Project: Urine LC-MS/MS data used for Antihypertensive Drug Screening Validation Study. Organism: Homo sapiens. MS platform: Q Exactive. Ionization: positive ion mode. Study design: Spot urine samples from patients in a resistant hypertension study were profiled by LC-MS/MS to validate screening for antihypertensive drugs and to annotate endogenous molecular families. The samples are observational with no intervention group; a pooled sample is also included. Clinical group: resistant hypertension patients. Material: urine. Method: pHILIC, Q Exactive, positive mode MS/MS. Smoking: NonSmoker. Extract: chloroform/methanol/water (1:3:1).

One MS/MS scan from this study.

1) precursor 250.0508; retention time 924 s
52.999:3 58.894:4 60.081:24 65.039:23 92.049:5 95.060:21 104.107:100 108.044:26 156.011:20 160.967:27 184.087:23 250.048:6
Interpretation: Small ions: 108.044 C6H6NO+, 95.060 C5H7N2+, 65.039 C5H5+, 60.081 C3H10N+.
